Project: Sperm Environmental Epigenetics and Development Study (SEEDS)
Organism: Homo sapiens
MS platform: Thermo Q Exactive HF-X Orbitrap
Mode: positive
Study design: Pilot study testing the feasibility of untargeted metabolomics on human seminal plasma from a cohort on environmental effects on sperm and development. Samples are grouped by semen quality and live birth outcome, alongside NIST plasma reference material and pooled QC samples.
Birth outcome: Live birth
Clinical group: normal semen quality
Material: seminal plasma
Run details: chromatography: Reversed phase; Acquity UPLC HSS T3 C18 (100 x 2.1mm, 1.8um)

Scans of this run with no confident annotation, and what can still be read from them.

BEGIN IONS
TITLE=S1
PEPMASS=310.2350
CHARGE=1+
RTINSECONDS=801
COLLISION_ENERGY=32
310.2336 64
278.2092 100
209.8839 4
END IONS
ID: Losses from the precursor: CH4O to 278.2092. Formula candidates: C16H33NNaO3+ (39% of fragment height). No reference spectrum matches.

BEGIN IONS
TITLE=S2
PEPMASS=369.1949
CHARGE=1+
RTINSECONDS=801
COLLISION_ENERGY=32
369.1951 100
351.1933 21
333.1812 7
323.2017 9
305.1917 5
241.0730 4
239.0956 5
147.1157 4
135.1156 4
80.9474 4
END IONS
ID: No confident formula. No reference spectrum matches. The spectrum may be mixed.

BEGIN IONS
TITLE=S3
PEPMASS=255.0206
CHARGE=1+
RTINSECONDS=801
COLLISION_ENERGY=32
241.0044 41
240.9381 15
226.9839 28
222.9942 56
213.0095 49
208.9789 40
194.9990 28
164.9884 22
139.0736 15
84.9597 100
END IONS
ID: Likely calcium adduct ion: CaC6H15O6S+. The spectrum may be mixed.

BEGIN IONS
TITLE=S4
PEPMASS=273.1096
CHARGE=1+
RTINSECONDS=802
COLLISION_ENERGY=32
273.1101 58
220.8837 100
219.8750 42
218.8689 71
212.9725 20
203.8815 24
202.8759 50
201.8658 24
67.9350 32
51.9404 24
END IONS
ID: Likely inorganic or metal-containing ion. The spectrum may be mixed.

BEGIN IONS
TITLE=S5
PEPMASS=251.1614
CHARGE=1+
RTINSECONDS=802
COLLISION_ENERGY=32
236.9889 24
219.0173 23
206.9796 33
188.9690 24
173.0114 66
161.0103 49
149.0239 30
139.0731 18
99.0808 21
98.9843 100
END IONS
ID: Best ion formula, uncertain: C13H24NaO3+. Another ion of the same compound would help confirm this. The spectrum may be mixed.

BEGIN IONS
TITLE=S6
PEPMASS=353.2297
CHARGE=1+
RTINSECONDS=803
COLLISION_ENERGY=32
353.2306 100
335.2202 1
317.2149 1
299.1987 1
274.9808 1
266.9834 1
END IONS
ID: Losses from the precursor: H2O to 335.2202, 3 H2O to 299.1987. Composition C18H34NaO5+; not identified further.

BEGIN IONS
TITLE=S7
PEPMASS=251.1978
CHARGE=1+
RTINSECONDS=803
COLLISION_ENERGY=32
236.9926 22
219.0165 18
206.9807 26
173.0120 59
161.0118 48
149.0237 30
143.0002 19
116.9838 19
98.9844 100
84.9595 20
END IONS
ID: No confident formula. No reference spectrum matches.

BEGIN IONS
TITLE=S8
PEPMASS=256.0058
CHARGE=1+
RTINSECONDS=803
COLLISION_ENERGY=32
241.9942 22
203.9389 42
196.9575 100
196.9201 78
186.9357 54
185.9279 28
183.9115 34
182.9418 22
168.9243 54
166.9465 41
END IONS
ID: Likely inorganic or metal-containing ion. The spectrum may be mixed.

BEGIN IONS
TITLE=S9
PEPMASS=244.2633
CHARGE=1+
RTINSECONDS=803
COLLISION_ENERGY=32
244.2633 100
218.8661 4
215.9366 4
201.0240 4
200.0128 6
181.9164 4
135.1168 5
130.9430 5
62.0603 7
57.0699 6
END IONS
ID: Likely formula C15H33NO ([M+H]+, ion C15H34NO+). The spectrum may be mixed.

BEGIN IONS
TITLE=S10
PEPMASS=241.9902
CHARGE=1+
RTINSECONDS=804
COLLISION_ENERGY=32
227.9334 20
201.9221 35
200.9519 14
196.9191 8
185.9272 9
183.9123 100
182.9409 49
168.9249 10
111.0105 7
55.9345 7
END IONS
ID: Likely inorganic or metal-containing ion. The spectrum may be mixed.

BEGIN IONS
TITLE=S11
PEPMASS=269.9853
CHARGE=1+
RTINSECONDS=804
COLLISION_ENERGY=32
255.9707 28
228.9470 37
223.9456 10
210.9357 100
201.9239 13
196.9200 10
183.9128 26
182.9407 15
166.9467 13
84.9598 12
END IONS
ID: Likely inorganic or metal-containing ion.

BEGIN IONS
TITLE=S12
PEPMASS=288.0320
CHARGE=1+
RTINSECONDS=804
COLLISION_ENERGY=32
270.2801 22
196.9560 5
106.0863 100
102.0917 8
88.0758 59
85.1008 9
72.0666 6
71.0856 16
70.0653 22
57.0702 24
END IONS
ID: Fragments with one fitting formula: 85.1008 C6H13+, 71.0856 C5H11+, 70.0653 C4H8N+, 57.0702 C4H9+. Commonly read as 70.0653 (proline immonium), though other structures fit. No confident formula. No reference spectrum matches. The spectrum may be mixed.

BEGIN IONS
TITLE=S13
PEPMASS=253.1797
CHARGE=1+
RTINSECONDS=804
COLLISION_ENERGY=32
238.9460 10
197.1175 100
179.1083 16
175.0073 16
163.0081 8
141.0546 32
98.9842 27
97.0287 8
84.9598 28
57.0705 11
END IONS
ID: Losses from the precursor: C4H8 to 197.1175. Best ion formula, uncertain: C15H25O3+. The spectrum may be mixed.

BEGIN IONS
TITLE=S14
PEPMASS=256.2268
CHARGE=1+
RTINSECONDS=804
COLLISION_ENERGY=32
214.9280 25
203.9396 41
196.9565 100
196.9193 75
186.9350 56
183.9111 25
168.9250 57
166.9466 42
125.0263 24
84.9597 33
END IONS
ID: Composition C15H30NO2+; not identified further. A better scan would help confirm this. Much of the strong signal is not assigned to this ion. The spectrum may be mixed.

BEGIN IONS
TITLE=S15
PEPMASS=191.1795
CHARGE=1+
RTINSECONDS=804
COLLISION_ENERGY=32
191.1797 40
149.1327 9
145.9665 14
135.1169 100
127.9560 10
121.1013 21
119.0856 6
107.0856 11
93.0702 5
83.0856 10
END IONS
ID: Losses from the precursor: C4H8 to 135.1169. Best ion formula, uncertain: C14H23+.

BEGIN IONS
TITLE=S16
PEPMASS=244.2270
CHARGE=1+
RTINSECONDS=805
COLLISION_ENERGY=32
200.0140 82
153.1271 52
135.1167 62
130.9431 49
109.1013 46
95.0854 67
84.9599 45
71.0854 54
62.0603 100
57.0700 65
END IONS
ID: Composition C14H30NO2+; not identified further. The spectrum may be mixed.

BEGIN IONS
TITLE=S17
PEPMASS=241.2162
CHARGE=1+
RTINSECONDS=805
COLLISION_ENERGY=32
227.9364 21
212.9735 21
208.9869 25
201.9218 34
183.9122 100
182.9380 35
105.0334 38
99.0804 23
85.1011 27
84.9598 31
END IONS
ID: Best ion formula, uncertain: C15H29O2+. A better scan would help confirm this. Much of the strong signal is not assigned to this ion. The spectrum may be mixed.

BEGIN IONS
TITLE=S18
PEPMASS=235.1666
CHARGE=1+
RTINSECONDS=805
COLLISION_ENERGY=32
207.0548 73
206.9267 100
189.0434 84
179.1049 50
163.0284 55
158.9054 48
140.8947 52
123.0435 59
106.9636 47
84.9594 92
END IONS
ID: Losses from the precursor: C4H8 to 179.1049. No confident formula. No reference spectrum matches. The spectrum may be mixed.

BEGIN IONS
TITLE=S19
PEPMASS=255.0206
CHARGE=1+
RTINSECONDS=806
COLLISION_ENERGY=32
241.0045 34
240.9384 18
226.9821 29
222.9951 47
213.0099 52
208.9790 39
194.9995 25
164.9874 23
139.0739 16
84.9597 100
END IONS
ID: Likely calcium adduct ion: CaC6H15O6S+. The spectrum may be mixed.

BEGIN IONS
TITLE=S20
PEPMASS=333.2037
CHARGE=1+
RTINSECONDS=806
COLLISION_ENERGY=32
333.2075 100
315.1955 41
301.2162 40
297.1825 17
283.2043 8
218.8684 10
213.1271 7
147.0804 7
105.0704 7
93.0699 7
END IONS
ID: Losses from the precursor: 2 H2O to 297.1825. Fragments with one fitting formula: 105.0704 C8H9+, 93.0699 C7H9+. No confident formula. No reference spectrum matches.

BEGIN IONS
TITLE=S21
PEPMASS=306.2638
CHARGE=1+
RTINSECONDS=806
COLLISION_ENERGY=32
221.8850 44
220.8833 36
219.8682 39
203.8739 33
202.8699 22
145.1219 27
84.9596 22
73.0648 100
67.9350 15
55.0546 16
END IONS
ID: Best ion formula, uncertain: C16H36NO4+. Another ion of the same compound would help confirm this. Much of the strong signal is not assigned to this ion.

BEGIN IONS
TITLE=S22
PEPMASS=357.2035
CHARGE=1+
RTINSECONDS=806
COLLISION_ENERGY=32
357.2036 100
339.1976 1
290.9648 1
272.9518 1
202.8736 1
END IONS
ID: Best ion formula, uncertain: C20H30NaO4+. A better scan would help confirm this.

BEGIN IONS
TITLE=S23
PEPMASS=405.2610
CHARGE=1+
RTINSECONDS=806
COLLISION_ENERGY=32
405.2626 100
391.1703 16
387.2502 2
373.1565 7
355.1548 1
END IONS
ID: Losses from the precursor: H2O to 387.2502. Best ion formula, uncertain: C22H38NaO5+.

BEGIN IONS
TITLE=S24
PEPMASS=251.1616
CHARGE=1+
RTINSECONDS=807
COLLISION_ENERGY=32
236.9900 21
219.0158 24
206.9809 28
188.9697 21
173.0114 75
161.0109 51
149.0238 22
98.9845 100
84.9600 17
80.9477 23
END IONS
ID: No confident formula. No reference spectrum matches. The spectrum may be mixed.

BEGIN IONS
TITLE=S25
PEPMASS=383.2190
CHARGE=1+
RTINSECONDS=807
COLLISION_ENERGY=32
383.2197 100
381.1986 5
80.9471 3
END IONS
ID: Best ion formula, uncertain: C22H32NaO4+. A better scan would help confirm this.

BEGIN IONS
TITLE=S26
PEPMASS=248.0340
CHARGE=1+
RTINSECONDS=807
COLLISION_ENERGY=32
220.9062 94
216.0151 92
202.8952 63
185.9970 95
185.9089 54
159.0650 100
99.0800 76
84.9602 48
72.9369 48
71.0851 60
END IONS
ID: Likely inorganic or metal-containing ion.

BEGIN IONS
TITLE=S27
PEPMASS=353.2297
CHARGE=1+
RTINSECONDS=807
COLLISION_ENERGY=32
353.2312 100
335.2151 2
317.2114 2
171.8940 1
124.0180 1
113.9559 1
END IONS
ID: Best ion formula, uncertain: C18H34NaO5+. A better scan would help confirm this.

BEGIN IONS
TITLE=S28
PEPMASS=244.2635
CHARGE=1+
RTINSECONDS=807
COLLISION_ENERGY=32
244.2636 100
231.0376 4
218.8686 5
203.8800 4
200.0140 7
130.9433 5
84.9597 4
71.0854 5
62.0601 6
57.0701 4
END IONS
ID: Likely formula C15H33NO ([M+H]+, ion C15H34NO+). The spectrum may be mixed.

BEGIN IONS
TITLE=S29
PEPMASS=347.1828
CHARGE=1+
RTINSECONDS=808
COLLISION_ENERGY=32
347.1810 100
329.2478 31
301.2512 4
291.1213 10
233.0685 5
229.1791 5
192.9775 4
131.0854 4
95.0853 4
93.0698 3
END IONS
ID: Losses from the precursor: C4H8 to 291.1213. Fragments with one fitting formula: 131.0854 C10H11+, 95.0853 C7H11+, 93.0698 C7H9+. No confident formula. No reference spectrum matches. The spectrum may be mixed.

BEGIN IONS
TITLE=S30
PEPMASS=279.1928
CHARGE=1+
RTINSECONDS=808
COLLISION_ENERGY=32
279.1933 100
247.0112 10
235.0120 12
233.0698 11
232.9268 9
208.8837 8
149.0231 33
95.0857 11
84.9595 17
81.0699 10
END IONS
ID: Best ion formula, uncertain: C15H28NaO3+. Another ion of the same compound would help confirm this. The spectrum may be mixed.

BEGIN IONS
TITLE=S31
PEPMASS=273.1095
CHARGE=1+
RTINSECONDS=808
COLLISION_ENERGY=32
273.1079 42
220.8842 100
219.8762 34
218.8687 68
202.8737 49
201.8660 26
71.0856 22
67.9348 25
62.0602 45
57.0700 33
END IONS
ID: Likely inorganic or metal-containing ion. A better scan would help confirm this. The spectrum may be mixed.

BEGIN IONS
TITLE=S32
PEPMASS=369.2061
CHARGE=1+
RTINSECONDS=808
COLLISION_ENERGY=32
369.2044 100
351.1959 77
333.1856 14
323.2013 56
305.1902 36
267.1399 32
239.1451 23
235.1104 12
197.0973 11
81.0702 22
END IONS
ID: Losses from the precursor: H2O to 351.1959, 2 H2O to 333.1856, CH2O2 to 323.2013, CH2O2 + H2O to 305.1902. Best ion formula, uncertain: C23H29O4+.

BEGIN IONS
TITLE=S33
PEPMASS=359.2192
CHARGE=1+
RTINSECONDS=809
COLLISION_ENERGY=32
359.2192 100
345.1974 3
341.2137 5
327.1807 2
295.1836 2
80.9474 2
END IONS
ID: Composition C20H32NaO4+; not identified further. A better scan would help confirm this.

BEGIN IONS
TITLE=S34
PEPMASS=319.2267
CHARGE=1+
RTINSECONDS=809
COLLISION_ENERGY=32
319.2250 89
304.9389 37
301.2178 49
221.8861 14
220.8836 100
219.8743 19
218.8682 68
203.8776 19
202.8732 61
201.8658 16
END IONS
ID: No confident formula. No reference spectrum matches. The spectrum may be mixed.
